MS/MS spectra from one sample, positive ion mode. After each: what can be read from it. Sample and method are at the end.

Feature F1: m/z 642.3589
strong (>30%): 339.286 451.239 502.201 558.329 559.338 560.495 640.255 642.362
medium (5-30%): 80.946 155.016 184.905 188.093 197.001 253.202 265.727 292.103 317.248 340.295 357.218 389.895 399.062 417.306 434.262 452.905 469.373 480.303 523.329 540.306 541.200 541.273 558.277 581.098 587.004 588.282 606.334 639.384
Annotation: Mass differences fit 2 H2O to 606.334, C6H10O5 to 480.303. Observed at 259 s.

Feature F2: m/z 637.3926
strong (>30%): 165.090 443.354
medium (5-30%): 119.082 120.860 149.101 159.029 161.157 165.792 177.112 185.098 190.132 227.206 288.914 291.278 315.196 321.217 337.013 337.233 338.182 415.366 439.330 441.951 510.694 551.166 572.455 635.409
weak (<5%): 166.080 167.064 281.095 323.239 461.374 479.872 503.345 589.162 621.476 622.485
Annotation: Tentative composition C35H57O10+. Observed at 284 s.
Peak assignments: 461.374 = C33H49O+ (C2H8O9 lost); 443.354 = C29H47O3+ (C6H10O7 lost); 439.330 = C22H47O8+ (C13H10O2 lost); 315.196 = C20H27O3+; 281.095 = C21H13O+; 185.098 = C13H13O+; 165.090 = C10H13O2+; 159.029 = C6H7O5+

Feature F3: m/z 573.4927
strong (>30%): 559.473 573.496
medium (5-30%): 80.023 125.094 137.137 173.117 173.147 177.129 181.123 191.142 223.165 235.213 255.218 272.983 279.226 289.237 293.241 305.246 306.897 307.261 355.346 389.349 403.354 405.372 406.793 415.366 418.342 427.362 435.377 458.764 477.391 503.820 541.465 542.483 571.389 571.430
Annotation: Mass differences fit CH4O to 541.465. Low-mass fragments fit 80.023 C3H2N3+. Observed at 366 s.

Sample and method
Sample origin: Homo sapiens
MS platform: maXis
Preparation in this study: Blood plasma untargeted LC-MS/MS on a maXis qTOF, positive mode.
Run details: time: 060 min after dosing; treatment: probe drugs (omeprazole, dextromethorphan, caffeine, midazolam); method: LC-MS/MS positive mode maXis; material: blood plasma; clinical group: after antibiotics
Data set: INN - Drug Metabolism Blood
Tags: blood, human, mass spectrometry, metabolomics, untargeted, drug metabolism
